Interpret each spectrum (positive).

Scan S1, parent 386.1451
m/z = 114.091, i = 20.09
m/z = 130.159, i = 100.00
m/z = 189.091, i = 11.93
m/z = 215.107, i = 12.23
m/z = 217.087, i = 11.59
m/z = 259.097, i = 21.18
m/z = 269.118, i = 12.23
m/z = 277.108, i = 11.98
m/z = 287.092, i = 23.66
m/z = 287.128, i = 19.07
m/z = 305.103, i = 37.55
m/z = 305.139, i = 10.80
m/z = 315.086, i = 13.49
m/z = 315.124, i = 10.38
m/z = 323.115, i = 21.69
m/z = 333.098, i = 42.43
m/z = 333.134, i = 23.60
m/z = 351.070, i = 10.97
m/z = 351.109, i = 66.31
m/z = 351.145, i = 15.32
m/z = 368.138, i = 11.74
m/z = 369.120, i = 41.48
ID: Composition C17H24NO9+; not identified further. RT 156 s.

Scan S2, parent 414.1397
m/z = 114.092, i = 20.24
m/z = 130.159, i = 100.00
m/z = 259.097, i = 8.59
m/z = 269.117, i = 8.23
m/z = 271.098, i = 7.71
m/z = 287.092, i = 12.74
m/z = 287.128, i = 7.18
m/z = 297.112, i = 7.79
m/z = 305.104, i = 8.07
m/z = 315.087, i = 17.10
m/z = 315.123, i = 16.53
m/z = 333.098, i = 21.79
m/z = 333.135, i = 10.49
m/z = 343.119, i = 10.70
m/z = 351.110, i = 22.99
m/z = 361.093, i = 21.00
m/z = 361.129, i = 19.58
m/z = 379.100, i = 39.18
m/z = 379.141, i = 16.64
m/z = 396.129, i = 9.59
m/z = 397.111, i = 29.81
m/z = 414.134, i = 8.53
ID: Composition C18H24NO10+; not identified further. RT 158 s.

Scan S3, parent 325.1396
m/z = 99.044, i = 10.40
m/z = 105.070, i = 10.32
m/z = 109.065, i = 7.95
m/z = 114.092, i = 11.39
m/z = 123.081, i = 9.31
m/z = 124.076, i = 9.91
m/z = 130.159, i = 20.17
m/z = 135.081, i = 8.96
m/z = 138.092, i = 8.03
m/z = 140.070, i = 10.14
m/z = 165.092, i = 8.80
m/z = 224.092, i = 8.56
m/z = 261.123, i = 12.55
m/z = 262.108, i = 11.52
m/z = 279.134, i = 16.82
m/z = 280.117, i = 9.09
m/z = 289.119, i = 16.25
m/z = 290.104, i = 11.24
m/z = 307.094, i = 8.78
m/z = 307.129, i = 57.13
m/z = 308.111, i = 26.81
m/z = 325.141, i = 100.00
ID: Ion C15H21N2O6+, likely [M+H]+ of C15H20N2O6; structure open. (p = 0.83). RT 160 s.
Chance of each structure for C15H20N2O6 [M+H]+: O=C(O)CCCCCN=CC=C1C=C(C(=O)O)NC(C(=O)O)C1 (in silico) (0.12); CC12C(=O)N(C(CCC(N)=O)C(=O)O)C(=O)C1(C)C1CCC2O1 (0.11); NC(CCCCNC1=CC(=O)C(=O)C=C1CCC(=O)O)C(=O)O (0.06); not listed (0.71)
Annotated peaks: 99.044 C5H7O2+; 105.070 C8H9+; 109.065 C7H9O+; 114.092 C6H12NO+; 124.076 C7H10NO+; 135.081 C9H11O+; 138.092 C8H12NO+; 140.070 C7H10NO2+; 165.092 C10H13O2+; 224.092 C11H14NO4+; 261.123 C14H17N2O3+ (loss of CH2O2 + H2O); 262.108 C14H16NO4+ (loss of CH5NO2); 279.134 C14H19N2O4+ (loss of CH2O2); 289.119 C15H17N2O4+ (loss of 2 H2O); 307.129 C15H19N2O5+ (loss of H2O); 325.141 C15H21N2O6+ precursor

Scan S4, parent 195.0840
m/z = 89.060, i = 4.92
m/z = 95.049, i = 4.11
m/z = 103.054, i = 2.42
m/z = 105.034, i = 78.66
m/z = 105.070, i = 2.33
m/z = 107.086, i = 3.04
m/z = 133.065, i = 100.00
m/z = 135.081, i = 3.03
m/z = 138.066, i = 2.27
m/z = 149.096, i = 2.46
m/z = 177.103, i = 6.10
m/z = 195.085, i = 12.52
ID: Ion C11H15OS+, likely [M]+ of C11H15OS; structure open. (p = 0.88). RT 163 s.
Chance of each structure: C[S+](C)CCC(=O)c1ccccc1 as [M]+ (in silico) (0.21); 3-ethylsulfanyl-1-phenylpropan-1-one, CCSCCC(=O)c1ccccc1 as [M+H]+ (0.03); not listed (0.76)
Annotated peaks: 95.049 C6H7O+; 105.034 C7H5O+ (loss of C4H10S); 133.065 C9H9O+ (loss of C2H6S); 195.085 C11H15OS+ precursor

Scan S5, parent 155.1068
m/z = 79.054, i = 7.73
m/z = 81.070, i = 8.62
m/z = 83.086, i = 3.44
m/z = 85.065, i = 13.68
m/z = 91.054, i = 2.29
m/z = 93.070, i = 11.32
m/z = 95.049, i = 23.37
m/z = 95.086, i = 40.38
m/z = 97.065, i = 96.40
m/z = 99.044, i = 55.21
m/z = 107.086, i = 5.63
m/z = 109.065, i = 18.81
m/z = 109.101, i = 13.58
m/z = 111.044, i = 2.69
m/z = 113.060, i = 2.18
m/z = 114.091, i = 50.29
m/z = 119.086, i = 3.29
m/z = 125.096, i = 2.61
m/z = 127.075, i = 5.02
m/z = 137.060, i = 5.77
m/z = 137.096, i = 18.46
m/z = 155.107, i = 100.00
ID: Ion C9H15O2+, likely [M+H]+ of C9H14O2; structure open. (p = 0.78). RT 164 s.
Annotated peaks: 79.054 C6H7+ (loss of C3H8O2); 81.070 C6H9+ (loss of C3H6O2); 85.065 C5H9O+ (loss of C4H6O); 93.070 C7H9+ (loss of C2H6O2); 95.049 C6H7O+ (loss of C3H8O); 95.086 C7H11+ (loss of C2H4O2); 97.065 C6H9O+ (loss of C3H6O); 99.044 C5H7O2+ (loss of C4H8); 107.086 C8H11+ (loss of CH4O2); 109.065 C7H9O+ (loss of C2H6O); 109.101 C8H13+ (loss of CH2O2); 127.075 C7H11O2+ (loss of C2H4); 137.096 C9H13O+ (loss of H2O); 155.107 C9H15O2+ precursor

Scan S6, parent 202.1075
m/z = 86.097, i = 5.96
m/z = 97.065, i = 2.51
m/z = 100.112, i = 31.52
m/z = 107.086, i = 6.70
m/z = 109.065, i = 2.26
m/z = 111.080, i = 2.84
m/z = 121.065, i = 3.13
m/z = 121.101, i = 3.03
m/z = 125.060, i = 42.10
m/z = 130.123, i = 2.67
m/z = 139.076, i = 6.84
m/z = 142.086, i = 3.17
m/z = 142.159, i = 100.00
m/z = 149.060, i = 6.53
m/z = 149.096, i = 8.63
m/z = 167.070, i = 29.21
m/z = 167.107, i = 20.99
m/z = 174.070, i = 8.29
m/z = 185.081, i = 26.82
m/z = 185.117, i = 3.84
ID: Composition C9H16NO4+; not identified further. (p = 0.96). RT 165 s.
Annotated peaks: 107.086 C8H11+ (loss of CH5NO4); 125.060 C7H9O2+ (loss of C2H7NO2); 139.076 C8H11O2+ (loss of CH5NO2); 149.060 C9H9O2+ (loss of 2 H2O + NH3); 167.070 C9H11O3+ (loss of H2O + NH3); 185.081 C9H13O4+ (loss of NH3)

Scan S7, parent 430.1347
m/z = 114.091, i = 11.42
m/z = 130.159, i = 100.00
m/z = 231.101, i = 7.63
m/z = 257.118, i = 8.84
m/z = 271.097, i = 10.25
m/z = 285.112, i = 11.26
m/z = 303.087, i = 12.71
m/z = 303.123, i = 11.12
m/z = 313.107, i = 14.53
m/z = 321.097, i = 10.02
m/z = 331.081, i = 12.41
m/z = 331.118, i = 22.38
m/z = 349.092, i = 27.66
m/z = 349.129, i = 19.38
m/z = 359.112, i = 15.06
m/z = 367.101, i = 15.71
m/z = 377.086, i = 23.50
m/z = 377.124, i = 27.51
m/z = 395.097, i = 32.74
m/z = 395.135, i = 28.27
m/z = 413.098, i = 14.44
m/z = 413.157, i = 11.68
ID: Ion C18H24NO11+, likely [M+NH4]+ of C18H20O11; structure open. RT 166 s.

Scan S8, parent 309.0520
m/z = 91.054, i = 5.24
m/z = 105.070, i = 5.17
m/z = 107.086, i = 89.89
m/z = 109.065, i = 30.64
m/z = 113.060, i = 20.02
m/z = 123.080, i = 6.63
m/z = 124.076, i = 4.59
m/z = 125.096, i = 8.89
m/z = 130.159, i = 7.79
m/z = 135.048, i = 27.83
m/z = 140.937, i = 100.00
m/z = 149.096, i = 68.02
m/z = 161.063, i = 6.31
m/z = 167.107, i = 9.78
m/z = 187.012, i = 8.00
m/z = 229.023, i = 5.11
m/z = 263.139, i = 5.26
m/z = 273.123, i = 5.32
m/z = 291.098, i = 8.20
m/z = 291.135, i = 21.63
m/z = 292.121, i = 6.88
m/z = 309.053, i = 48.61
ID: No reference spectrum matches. Formula: undetermined. Fragments with one fitting formula: 149.096 C10H13O+, 113.060 C6H9O2+, 109.065 C7H9O+, 107.086 C8H11+, 105.070 C8H9+, 91.054 C7H7+. RT 168 s.

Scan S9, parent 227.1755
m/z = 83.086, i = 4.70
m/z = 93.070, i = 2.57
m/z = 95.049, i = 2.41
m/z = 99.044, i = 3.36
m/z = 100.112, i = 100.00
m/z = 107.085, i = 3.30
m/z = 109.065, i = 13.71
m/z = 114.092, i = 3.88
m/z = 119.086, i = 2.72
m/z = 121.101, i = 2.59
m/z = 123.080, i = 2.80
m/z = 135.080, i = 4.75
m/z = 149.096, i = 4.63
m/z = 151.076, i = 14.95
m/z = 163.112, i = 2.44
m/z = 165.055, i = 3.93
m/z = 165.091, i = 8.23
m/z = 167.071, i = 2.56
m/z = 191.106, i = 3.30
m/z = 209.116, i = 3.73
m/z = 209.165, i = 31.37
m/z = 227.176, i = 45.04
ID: Composition C12H23N2O2+; not identified further. A better scan would help confirm this. (p = 0.97). RT 171 s.
Annotated peaks: 83.086 C6H11+; 100.112 C6H14N+; 109.065 C7H9O+; 135.080 C9H11O+ (loss of C3H12N2O); 149.096 C10H13O+ (loss of C2H10N2O); 209.165 C12H21N2O+ (loss of H2O); 227.176 C12H23N2O2+ precursor

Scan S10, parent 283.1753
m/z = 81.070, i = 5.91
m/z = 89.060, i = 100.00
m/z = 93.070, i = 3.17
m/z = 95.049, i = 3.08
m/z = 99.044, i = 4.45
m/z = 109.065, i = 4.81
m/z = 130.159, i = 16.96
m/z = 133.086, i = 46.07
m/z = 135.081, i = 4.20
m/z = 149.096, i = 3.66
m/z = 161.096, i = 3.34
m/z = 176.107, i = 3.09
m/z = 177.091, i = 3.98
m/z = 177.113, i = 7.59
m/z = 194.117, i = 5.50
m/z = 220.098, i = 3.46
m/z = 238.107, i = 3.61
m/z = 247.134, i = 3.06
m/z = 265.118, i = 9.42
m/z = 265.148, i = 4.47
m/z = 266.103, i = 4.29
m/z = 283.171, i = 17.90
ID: Likely Hexaethylene glycol, OCCOCCOCCOCCOCCOCCO (C12H26O7, [M+H]+). Likely class: Organooxygen compounds. (p = 0.80). RT 173 s.
Chance of each structure for C12H26O7 [M+H]+: Hexaethylene glycol, OCCOCCOCCOCCOCCOCCO (0.80); not listed (0.20)
Annotated peaks: 81.070 C6H9+; 89.060 C4H9O2+ (piece *CCOCCO); 99.044 C5H7O2+; 109.065 C7H9O+; 133.086 C6H13O3+ (piece *CCOCCOCCO); 135.081 C9H11O+; 177.113 C8H17O4+ (piece *CCOCCOCCOCCO)

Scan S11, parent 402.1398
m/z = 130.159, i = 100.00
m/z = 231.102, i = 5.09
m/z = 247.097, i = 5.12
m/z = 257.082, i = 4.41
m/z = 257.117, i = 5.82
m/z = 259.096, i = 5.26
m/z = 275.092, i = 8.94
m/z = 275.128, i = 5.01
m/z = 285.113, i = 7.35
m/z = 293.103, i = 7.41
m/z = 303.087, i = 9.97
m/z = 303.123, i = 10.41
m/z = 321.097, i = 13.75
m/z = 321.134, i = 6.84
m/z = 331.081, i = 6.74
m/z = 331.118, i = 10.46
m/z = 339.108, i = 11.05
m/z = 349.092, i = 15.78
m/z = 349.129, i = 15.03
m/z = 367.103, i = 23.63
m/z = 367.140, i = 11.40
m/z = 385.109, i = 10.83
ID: Ion C17H24NO10+, likely [M+NH4]+ of C17H20O10; structure open. RT 175 s.

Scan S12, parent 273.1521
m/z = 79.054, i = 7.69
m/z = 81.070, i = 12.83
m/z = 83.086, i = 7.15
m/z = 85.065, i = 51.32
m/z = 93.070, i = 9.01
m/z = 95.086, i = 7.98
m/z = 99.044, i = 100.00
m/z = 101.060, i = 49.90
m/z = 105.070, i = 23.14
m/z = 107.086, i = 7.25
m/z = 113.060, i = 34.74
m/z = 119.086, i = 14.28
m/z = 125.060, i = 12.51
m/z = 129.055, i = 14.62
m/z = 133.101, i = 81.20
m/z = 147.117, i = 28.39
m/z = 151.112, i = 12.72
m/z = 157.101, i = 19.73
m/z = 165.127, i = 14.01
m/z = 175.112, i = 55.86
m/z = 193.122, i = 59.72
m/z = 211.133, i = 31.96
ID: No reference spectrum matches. Tentative formulas, best first: C14H25O3S+, score 0.87. If C14H25O3S+: assigned ions: 211.133 C12H19O3+, 193.122 C12H17O2+, 175.112 C12H15O+, 165.127 C11H17O+, 157.101 C12H13+, 151.112 C10H15O+, 147.117 C11H15+, 133.101 C10H13+, 129.055 C6H9O3+, 125.060 C7H9O2+, 119.086 C9H11+, 113.060 C6H9O2+, 107.086 C8H11+, 105.070 C8H9+, 101.060 C5H9O2+, 99.044 C5H7O2+, 95.086 C7H11+, 93.070 C7H9+, 85.065 C5H9O+, 83.086 C6H11+, 81.070 C6H9+, 79.054 C6H7+. RT 180 s.

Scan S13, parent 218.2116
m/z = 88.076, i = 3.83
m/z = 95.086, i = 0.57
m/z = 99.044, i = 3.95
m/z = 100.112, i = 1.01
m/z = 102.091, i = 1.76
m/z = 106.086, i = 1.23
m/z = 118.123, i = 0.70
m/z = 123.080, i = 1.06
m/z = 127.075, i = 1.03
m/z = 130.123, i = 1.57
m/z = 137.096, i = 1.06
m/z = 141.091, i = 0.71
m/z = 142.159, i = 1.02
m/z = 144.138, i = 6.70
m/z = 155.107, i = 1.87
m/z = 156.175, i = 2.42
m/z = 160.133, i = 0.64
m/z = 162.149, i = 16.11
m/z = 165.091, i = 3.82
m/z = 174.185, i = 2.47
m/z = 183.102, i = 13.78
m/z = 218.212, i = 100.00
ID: [M]+ of C12H28NO2; a weak lead is dibutyl-bis(2-hydroxyethyl)azanium, CCCC[N+](CCO)(CCO)CCCC or something close to it. (p = 0.51). RT 181 s.
Chance of each structure for C12H28NO2 [M]+: dibutyl-bis(2-hydroxyethyl)azanium, CCCC[N+](CCO)(CCO)CCCC (0.29); not listed (0.71)
Annotated peaks: 88.076 C4H10NO+; 100.112 C6H14N+; 102.091 C5H12NO+; 106.086 C4H12NO2+; 118.123 C6H16NO+; 130.123 C7H16NO+ (loss of C5H12O); 142.159 C9H20N+ (loss of C3H8O2); 144.138 C8H18NO+ (loss of C4H10O); 156.175 C10H22N+ (loss of C2H6O2); 162.149 C8H20NO2+ (loss of C4H8); 174.185 C10H24NO+ (loss of C2H4O); 218.212 C12H28NO2+ precursor

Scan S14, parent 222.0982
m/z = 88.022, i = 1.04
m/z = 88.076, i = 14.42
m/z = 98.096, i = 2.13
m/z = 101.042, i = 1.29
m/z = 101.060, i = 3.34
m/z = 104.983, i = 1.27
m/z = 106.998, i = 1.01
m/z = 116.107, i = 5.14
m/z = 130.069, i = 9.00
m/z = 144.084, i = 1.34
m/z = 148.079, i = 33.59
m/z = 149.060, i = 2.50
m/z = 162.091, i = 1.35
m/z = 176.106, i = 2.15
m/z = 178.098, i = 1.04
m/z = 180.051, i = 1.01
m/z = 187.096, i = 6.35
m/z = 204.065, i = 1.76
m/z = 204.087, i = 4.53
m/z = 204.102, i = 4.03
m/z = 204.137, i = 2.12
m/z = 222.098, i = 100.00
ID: Ion C9H20NOS2+, likely [M+H]+ of C9H19NOS2; structure open. A better scan would help confirm this. (p = 0.72). RT 182 s.
Chance of each structure for C9H19NOS2 [M+H]+: CC(O)CN1CC(C)SSC(C)C1 (in silico) (0.12); not listed (0.88)
Annotated peaks: 88.076 C4H10NO+; 98.096 C6H12N+; 116.107 C6H14NO+; 130.069 C6H12NS+ (loss of C3H8OS); 148.079 C6H14NOS+ (loss of C3H6S); 222.098 C9H20NOS2+ precursor

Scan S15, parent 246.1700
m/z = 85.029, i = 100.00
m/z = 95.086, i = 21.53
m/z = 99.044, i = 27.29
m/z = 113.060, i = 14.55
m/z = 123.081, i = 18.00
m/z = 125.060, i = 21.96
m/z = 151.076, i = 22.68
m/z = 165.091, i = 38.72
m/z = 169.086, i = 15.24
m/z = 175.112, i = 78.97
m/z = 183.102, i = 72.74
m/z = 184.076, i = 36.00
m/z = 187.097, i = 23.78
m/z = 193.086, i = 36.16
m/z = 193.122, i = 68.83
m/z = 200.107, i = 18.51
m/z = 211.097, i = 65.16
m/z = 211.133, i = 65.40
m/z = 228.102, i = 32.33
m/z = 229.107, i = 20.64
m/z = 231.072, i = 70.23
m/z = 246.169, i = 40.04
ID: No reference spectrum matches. Tentative formulas, best first: C12H24NO4+, score 0.25. Losses from the precursor: H2O + NH3 to 211.133, C3H9N to 187.097. Fragments with one fitting formula: 113.060 C6H9O2+, 99.044 C5H7O2+, 95.086 C7H11+, 85.029 C4H5O2+. RT 184 s.

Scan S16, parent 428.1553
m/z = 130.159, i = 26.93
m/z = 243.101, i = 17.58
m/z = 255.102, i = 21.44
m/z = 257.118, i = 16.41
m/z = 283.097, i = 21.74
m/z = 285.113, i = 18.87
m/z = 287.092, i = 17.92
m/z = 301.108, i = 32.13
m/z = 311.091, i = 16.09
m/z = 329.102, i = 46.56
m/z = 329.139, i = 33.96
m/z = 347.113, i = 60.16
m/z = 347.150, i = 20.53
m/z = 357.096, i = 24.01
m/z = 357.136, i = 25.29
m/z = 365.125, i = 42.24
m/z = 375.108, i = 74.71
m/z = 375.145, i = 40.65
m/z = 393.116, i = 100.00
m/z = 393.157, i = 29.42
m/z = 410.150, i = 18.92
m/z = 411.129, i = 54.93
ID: Composition C19H26NO10+; not identified further. (p = 0.99). RT 184 s.
Annotated peaks: 243.101 C15H15O3+; 255.102 C16H15O3+; 283.097 C17H15O4+; 285.113 C17H17O4+; 287.092 C16H15O5+; 301.108 C17H17O5+; 311.091 C18H15O5+; 329.102 C18H17O6+ (loss of CH9NO4); 347.113 C18H19O7+ (loss of CH7NO3); 375.108 C19H19O8+ (loss of 2 H2O + NH3); 411.129 C19H23O10+ (loss of NH3)

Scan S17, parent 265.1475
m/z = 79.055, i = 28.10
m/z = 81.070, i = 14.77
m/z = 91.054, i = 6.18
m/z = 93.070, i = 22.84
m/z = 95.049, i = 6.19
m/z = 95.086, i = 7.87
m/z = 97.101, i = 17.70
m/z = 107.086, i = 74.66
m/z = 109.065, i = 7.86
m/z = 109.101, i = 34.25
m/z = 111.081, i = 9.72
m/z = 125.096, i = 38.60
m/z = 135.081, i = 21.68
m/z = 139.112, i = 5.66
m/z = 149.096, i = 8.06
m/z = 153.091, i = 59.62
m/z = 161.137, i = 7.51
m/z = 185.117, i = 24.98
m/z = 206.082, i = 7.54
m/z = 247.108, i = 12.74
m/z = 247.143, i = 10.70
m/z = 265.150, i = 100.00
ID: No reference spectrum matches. Tentative formulas, best first: C12H25O4S+, score 0.20. Fragments with one fitting formula: 109.101 C8H13+, 107.086 C8H11+, 97.101 C7H13+, 95.086 C7H11+, 93.070 C7H9+, 91.054 C7H7+, 81.070 C6H9+, 79.055 C6H7+. RT 188 s.

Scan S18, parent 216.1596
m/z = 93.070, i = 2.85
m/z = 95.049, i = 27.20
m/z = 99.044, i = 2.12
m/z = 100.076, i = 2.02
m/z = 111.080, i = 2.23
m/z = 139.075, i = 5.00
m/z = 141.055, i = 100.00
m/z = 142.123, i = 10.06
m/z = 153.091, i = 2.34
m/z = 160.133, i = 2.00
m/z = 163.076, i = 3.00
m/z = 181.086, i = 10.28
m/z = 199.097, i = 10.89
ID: Ion C11H22NO3+, likely [M+NH4]+ of C11H18O3; structure open. Much of the strong signal is not assigned to this ion. RT 191 s.

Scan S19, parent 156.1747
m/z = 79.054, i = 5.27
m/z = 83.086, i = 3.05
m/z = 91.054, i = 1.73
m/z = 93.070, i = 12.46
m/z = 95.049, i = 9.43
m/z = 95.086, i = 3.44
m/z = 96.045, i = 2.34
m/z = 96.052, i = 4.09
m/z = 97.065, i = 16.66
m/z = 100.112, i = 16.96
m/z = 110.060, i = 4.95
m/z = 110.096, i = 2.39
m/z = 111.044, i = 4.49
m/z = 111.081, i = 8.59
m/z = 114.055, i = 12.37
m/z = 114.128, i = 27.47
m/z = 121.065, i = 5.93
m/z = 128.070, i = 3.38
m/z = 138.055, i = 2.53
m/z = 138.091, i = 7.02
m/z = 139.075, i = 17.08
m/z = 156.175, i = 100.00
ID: Composition C10H22N+; not identified further. RT 196 s.

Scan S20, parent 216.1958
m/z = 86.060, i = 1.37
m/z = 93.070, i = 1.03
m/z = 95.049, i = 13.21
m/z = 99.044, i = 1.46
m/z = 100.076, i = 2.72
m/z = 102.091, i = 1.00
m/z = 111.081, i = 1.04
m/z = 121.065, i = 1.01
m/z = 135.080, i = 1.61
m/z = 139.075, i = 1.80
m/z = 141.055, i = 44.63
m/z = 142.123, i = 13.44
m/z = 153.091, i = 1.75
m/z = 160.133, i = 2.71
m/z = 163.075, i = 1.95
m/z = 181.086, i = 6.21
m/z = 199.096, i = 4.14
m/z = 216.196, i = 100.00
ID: Composition C12H26NO2+; not identified further. Another ion of the same compound would help confirm this. RT 196 s.

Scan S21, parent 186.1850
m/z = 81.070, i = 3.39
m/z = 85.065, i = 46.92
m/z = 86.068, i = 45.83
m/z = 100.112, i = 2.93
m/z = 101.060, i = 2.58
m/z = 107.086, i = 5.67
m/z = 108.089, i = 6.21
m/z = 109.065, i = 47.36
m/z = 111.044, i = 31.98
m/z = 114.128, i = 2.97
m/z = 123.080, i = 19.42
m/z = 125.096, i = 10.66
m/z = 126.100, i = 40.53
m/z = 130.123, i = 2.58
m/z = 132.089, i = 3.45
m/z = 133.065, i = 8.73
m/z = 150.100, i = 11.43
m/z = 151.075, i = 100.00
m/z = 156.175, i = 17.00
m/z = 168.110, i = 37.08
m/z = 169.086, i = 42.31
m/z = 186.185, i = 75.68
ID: Tentative composition C11H24NO+. A better scan would help confirm this. Much of the strong signal is not assigned to this ion. RT 197 s.

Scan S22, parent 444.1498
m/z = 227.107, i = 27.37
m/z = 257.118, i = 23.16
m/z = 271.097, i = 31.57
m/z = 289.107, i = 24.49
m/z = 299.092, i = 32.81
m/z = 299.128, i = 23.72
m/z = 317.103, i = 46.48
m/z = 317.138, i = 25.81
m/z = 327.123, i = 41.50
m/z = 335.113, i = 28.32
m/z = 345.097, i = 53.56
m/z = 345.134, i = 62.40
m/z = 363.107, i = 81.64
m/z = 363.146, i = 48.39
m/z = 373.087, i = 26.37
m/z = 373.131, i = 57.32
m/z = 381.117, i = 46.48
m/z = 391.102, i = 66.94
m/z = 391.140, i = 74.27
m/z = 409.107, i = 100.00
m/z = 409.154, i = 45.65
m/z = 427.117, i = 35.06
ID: Ion C19H26NO11+, likely [M+NH4]+ of C19H22O11; structure open. (p = 0.96). RT 197 s.
Annotated peaks: 227.107 C15H15O2+; 257.118 C16H17O3+; 271.097 C16H15O4+; 289.107 C16H17O5+; 299.092 C17H15O5+; 299.128 C18H19O4+; 317.103 C17H17O6+; 317.138 C18H21O5+; 335.113 C17H19O7+; 345.097 C18H17O7+ (loss of CH9NO4); 363.107 C18H19O8+ (loss of CH7NO3); 391.102 C19H19O9+ (loss of 2 H2O + NH3)

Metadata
Source given for the study: environmental samples
Acquired on: Q Exactive
Study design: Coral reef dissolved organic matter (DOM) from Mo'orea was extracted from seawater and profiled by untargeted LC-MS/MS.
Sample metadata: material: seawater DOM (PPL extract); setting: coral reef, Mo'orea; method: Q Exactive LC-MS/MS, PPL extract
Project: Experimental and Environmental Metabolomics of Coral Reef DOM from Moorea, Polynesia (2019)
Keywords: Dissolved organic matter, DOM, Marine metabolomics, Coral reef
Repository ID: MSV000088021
